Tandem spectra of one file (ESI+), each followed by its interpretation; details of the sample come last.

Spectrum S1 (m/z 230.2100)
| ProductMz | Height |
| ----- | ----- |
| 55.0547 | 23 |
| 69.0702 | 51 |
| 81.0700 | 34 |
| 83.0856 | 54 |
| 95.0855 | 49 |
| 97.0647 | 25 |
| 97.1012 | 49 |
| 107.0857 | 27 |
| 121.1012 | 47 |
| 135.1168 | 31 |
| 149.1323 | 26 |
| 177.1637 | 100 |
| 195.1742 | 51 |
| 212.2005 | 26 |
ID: Precursor loses H2O to 212.2005, H2O + NH3 to 195.1742. Fragment formulas: 177.1637 C13H21+, 83.0856 C6H11+. C13H28NO2+; most likely C13H27NO2 as [M+H]+. No structure assigned. Likely class: Fatty Acyls. Estimated probability 0.81. tR 3.9 min.
Ranked candidates for C13H27NO2 [M+H]+: NC(=O)CCCCCCCCCCCCO (in silico): 7%; 13-amino-tridecanoic acid, NCCCCCCCCCCCCC(=O)O: 5%; 12-aminotridecanoic acid, CC(N)CCCCCCCCCCC(=O)O: 5%; none of these: 83%

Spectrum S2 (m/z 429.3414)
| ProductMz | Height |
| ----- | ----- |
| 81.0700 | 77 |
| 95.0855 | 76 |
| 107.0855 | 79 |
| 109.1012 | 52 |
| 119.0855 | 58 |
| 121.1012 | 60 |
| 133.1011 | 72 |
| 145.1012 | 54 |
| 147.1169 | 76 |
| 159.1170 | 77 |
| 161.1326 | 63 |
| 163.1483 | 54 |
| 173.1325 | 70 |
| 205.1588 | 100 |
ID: Low-mass fragments fit 173.1325 C13H17+, 161.1326 C12H17+, 159.1170 C12H15+, 147.1169 C11H15+, 133.1011 C10H13+, 107.0855 C8H11+, 95.0855 C7H11+, 81.0700 C6H9+. No formula scored well. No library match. tR 4.2 min.

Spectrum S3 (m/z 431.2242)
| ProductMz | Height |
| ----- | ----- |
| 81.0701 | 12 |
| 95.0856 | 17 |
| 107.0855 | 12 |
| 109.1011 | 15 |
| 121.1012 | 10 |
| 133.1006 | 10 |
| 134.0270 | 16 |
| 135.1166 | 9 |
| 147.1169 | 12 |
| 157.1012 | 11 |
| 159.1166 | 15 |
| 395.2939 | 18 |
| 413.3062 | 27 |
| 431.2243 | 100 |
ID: Low-mass fragments fit 159.1166 C12H15+, 157.1012 C12H13+, 147.1169 C11H15+, 133.1006 C10H13+, 109.1011 C8H13+, 107.0855 C8H11+, 95.0856 C7H11+, 81.0701 C6H9+. No formula scored well. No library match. tR 4.2 min.

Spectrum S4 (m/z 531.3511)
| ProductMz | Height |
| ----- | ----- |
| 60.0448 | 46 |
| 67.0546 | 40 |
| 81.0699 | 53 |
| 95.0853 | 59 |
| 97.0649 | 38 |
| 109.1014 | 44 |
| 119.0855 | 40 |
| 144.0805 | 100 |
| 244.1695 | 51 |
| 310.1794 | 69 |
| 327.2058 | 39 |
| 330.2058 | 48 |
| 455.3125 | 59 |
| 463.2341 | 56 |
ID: Low-mass fragments fit 144.0805 C10H10N+, 119.0855 C9H11+, 109.1014 C8H13+, 97.0649 C6H9O+, 95.0853 C7H11+, 81.0699 C6H9+, 67.0546 C5H7+, 60.0448 C2H6NO+. No formula scored well. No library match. tR 4.2 min.

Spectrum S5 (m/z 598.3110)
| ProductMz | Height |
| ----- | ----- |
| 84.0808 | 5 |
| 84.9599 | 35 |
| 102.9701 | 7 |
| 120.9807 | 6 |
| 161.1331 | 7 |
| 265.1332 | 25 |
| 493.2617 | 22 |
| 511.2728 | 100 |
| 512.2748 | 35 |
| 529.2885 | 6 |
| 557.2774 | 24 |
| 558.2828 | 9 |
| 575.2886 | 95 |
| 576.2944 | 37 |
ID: Low-mass fragments fit 161.1331 C12H17+, 84.0808 C5H10N+. No formula scored well. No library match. tR 4.2 min.

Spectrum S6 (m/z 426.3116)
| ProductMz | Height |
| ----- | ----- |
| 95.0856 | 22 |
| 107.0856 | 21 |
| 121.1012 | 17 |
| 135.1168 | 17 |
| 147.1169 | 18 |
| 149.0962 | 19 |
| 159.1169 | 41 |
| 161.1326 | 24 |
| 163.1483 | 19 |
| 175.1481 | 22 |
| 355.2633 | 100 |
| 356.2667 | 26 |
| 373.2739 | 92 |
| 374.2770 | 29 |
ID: Low-mass fragments fit 163.1483 C12H19+, 161.1326 C12H17+, 159.1169 C12H15+, 149.0962 C10H13O+, 147.1169 C11H15+, 135.1168 C10H15+, 107.0856 C8H11+, 95.0856 C7H11+. Ranked ion formulas (unconfirmed): C26H40N3O2+ (score 0.23, explains 89%). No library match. tR 4.3 min.

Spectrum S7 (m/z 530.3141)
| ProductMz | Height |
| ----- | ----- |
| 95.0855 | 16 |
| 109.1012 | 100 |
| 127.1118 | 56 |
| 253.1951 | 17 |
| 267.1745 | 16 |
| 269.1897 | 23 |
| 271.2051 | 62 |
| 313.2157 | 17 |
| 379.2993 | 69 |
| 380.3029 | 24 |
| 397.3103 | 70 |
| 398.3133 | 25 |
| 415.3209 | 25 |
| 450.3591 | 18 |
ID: Precursor loses SO3 to 450.3591. Best ion formula, uncertain: C27H48NO7S+. This ion alone may not settle the call. Estimated probability 0.71. tR 4.3 min.

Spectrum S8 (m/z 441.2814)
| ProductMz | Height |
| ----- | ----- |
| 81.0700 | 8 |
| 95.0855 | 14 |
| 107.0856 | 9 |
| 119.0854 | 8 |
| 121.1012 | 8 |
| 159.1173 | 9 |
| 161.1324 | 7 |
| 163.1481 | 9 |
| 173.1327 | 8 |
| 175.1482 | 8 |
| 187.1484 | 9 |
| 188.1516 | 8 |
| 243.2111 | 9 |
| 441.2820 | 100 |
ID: Low-mass fragments fit 173.1327 C13H17+, 163.1481 C12H19+, 161.1324 C12H17+, 159.1173 C12H15+, 119.0854 C9H11+, 107.0856 C8H11+, 95.0855 C7H11+, 81.0700 C6H9+. No formula scored well. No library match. tR 4.3 min.

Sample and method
Species: Mus musculus
Mass spectrometer: Q Exactive
Preparation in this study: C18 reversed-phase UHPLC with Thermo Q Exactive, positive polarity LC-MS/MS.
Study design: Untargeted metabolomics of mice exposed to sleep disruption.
This injection: strain: C57BL/6N; treatment: sleep disruption (group not specified); method: C18 reversed-phase UHPLC, positive mode, Q Exactive
Title: ONR MouseStudy
Repository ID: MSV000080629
